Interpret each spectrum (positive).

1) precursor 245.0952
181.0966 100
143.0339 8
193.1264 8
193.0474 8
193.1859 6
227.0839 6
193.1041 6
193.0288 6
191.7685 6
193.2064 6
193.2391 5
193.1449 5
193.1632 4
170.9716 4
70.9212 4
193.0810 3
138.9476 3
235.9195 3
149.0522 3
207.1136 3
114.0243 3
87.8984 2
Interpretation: Ion C10H17N2O3S+, likely [M+H]+ of C10H16N2O3S; structure open. This scan alone may not settle the call. Estimated probability 0.79. Retention time: 127 s.
Structure candidates for C10H16N2O3S [M+H]+, most likely first: Cyclo(L-Pro-OMet), C[S+]([O-])CCC1NC(=O)C2CCCN2C1=O, p=10%; something else, p=90%
Peak formulas, by exact mass: m/z 181.0966 C9H13N2O2+ (loss of CH4OS); m/z 227.0839 C10H15N2O2S+ (loss of H2O)

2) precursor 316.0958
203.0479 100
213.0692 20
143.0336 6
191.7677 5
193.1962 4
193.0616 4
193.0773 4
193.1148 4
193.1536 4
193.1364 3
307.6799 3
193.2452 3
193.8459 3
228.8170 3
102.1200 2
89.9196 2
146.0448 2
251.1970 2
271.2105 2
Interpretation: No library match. Tentative formulas, best first: C12H18N3O5S+ (score 0.13, explains 40%). Retention time: 133 s.

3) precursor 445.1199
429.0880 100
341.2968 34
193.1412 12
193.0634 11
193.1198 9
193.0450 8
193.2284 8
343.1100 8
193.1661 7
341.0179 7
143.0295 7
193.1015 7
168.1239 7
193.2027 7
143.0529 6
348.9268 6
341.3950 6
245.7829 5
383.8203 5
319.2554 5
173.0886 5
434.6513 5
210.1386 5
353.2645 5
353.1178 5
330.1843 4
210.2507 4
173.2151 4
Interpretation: Reads as siloxane background ion. This scan alone may not settle the call. Estimated probability 0.93. Retention time: 134 s.

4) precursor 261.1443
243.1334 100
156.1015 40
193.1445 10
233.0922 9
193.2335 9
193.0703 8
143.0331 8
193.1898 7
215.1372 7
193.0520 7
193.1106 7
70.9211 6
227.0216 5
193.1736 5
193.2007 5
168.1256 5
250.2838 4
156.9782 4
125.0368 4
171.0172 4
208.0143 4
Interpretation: Ion formula probably C11H21N2O5+. This scan alone may not settle the call. Estimated probability 0.84. Retention time: 136 s.
Structure candidates for C11H20N2O5 [M+H]+, most likely first: pochonicine, CC(=O)NCC1C(O)C(O)C2C(O)CC(CO)N12, p=12%; something else, p=88%
Peak formulas, by exact mass: m/z 156.1015 C8H14NO2+; m/z 243.1334 C11H19N2O4+ (loss of H2O)

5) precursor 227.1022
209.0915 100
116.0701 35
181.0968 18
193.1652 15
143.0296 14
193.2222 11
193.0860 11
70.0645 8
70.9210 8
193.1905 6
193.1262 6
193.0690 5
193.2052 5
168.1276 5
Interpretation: [M+H]+ of C10H14N2O4; a weak lead is PyroGlu-Pro, O=C1CCC(C(=O)N2CCCC2C(=O)O)N1 or something close to it. Likely class: Carboxylic acids and derivatives. This scan alone may not settle the call. Estimated probability 0.57. Retention time: 140 s.
Peak formulas, by exact mass: m/z 70.0645 C4H8N+; m/z 116.0701 C5H10NO2+; m/z 181.0968 C9H13N2O2+ (loss of CH2O2); m/z 209.0915 C10H13N2O3+ (loss of H2O)

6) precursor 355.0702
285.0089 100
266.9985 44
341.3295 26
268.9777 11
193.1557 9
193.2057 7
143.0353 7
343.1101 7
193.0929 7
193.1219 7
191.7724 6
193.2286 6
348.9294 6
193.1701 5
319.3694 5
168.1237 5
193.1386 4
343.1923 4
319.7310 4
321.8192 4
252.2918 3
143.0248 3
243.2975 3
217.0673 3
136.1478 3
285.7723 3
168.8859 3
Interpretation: Reads as siloxane background ion. This scan alone may not settle the call. Estimated probability 0.93. Retention time: 161 s.

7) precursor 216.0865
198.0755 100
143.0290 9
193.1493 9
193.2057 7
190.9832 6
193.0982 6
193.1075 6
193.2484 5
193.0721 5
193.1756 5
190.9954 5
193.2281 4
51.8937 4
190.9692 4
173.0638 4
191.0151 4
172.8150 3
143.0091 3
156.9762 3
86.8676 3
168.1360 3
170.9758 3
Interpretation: Ion formula probably C9H14NO5+. Estimated probability 0.79. Retention time: 166 s.
Peak formulas, by exact mass: m/z 198.0755 C9H12NO4+ (loss of H2O)

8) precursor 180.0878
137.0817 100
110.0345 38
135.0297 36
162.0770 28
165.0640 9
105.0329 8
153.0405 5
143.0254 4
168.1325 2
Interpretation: Tentatively CN(C)c1nc2nc[nH]c2c(=O)[nH]1 (C7H9N5O, [M+H]+). Estimated probability 0.63. Retention time: 168 s.
Structure candidates for C7H9N5O [M+H]+, most likely first: CN(C)c1nc2nc[nH]c2c(=O)[nH]1, p=63%; 6-(dimethylamino)-3,7-dihydropurin-2-one, CN(C)c1nc(=O)[nH]c2nc[nH]c12, p=4%; something else, p=33%
Peak formulas, by exact mass: m/z 110.0345 C4H4N3O+ (loss of C3H6N2); m/z 135.0297 C5H3N4O+ (loss of C2H7N); m/z 137.0817 C6H9N4+ (loss of HNCO); m/z 162.0770 C7H8N5+ (loss of H2O)

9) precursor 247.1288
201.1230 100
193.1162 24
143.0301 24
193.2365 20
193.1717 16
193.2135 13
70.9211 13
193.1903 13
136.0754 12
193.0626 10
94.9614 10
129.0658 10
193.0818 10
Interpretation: Ion formula probably C10H19N2O5+. Much of the strong signal is not assigned to this ion. Retention time: 174 s.

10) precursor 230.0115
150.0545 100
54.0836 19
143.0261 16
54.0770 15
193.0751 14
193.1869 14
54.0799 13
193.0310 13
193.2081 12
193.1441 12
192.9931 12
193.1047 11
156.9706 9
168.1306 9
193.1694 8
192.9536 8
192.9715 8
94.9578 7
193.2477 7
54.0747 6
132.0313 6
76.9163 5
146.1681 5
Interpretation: Ion formula probably C8H8NO5S+. Much of the strong signal is not assigned to this ion. Retention time: 187 s.

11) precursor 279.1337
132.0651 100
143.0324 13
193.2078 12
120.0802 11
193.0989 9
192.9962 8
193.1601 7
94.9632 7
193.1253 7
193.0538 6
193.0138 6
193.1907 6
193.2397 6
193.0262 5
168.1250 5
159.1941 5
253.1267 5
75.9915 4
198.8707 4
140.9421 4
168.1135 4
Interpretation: Ion C14H19N2O4+, likely [M+H]+ of C14H18N2O4; structure open. Estimated probability 0.74. Retention time: 191 s.
Structure candidates for C14H18N2O4 [M+H]+, most likely first: NC(Cc1ccccc1)C(=O)N1CC(O)CC1C(=O)O, p=44%; alpha-ribazole, Cc1cc2ncn(C3OC(CO)C(O)C3O)c2cc1C, p=15%; something else, p=41%
Peak formulas, by exact mass: m/z 120.0802 C8H10N+; m/z 132.0651 C5H10NO3+

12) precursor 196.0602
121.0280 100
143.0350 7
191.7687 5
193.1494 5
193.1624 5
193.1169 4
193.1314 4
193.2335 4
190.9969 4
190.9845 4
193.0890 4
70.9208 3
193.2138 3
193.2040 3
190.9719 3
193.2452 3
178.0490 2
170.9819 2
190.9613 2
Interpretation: Ion formula C9H10NO4+; adduct and structure open. This scan alone may not settle the call. Estimated probability 0.98. Retention time: 196 s.
Peak formulas, by exact mass: m/z 121.0280 C7H5O2+ (loss of C2H5NO2)

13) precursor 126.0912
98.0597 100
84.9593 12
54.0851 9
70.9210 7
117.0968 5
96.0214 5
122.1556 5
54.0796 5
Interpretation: Ion formula C7H12NO+; adduct and structure open. This scan alone may not settle the call. Estimated probability 0.97. Retention time: 205 s.
Peak formulas, by exact mass: m/z 98.0597 C5H8NO+ (loss of C2H4)

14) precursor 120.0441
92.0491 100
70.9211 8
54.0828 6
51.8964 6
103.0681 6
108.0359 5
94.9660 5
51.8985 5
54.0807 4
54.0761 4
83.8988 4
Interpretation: Ion C7H6NO+, likely [M+H]+ of C7H5NO; structure open. This scan alone may not settle the call. Estimated probability 0.91. Retention time: 208 s.
Structure candidates for C7H5NO [M+H]+, most likely first: 2-Hydroxybenzonitrile, N#Cc1ccccc1O, p=31%; Anthranil, c1ccc2nocc2c1, p=5%; 4-Hydroxybenzonitrile, N#Cc1ccc(O)cc1, p=3%; something else, p=61%
Peak formulas, by exact mass: m/z 92.0491 C6H6N+ (loss of CO)

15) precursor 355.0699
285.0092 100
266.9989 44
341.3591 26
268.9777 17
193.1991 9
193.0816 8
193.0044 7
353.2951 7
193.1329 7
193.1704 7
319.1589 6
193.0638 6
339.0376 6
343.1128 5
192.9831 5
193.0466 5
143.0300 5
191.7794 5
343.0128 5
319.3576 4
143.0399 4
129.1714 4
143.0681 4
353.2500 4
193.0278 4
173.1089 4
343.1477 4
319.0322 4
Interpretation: Reads as siloxane background ion. This scan alone may not settle the call. Estimated probability 0.93. Retention time: 211 s.

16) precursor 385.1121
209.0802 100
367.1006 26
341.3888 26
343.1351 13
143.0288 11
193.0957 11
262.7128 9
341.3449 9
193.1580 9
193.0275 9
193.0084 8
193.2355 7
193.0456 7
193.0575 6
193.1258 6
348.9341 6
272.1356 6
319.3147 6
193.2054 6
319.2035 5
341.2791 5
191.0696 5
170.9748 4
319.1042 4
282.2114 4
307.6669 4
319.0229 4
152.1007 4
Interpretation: Ion formula probably C17H21O10+. Estimated probability 0.57. Retention time: 237 s.
Structure candidates for C17H20O10 [M+H]+, most likely first: O=C1CCC(Cc2cc(O)cc(OC3OC(C(=O)O)C(O)C(O)C3O)c2)O1, p=8%; O=C1CCC(Cc2ccc(OC3OC(C(=O)O)C(O)C(O)C3O)c(O)c2)O1, p=5%; COc1cc(C=CC(C)=O)c(O)cc1OC1OC(C(=O)O)C(O)C(O)C1O, p=5%; O=C1CCC(Cc2ccc(O)c(OC3OC(C(=O)O)C(O)C(O)C3O)c2)O1, p=4%; something else, p=78%
Peak formulas, by exact mass: m/z 191.0696 C11H11O3+; m/z 209.0802 C11H13O4+; m/z 367.1006 C17H19O9+ (loss of H2O)

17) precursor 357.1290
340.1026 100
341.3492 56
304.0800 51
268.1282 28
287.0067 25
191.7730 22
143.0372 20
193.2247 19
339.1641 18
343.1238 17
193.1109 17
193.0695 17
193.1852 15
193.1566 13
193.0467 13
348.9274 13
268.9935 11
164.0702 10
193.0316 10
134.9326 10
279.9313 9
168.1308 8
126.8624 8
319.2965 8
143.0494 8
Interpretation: Ion formula probably C15H21N2O8+. Retention time: 262 s.

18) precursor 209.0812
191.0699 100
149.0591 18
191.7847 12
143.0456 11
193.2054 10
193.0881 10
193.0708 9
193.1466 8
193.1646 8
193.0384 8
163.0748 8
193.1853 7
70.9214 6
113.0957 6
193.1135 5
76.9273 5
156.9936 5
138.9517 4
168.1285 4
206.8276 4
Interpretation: Ion C11H13O4+, likely [M+H]+ of C11H12O4; structure open. Estimated probability 0.85. Retention time: 267 s.
Peak formulas, by exact mass: m/z 149.0591 C9H9O2+ (loss of C2H4O2); m/z 163.0748 C10H11O2+ (loss of CH2O2); m/z 191.0699 C11H11O3+ (loss of H2O)

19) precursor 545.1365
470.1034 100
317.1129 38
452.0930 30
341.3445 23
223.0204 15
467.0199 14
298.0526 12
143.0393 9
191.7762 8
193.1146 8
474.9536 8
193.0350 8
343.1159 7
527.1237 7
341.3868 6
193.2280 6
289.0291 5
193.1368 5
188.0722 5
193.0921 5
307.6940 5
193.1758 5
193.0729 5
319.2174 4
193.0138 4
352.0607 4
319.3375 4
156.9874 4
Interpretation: Ion C21H29N4O9S2+, likely [M+H]+ of C21H28N4O9S2; structure open. Estimated probability 0.81. Retention time: 273 s.
Structure candidates for C21H28N4O9S2 [M+H]+, most likely first: NC(CSSCC(NC(=O)CCC(NC(=O)Cc1ccccc1)C(=O)O)C(=O)NCC(=O)O)C(=O)O (in silico), p=17%; something else, p=83%
Peak formulas, by exact mass: m/z 193.0138 C10H9S2+; m/z 193.0921 C5H13N4O4+; m/z 193.1368 C8H21N2OS+; m/z 289.0291 C9H9N2O9+; m/z 452.0930 C19H22N3O6S2+ (loss of C2H7NO3); m/z 470.1034 C19H24N3O7S2+ (loss of C2H5NO2); m/z 527.1237 C21H27N4O8S2+ (loss of H2O)

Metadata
Species: Homo sapiens
Mass spectrometer: LTQ Orbitrap
Time: 360 min
Method: positive ionization, DDA, LTQ Orbitrap
Treatment: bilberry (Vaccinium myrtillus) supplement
Material: urine
Data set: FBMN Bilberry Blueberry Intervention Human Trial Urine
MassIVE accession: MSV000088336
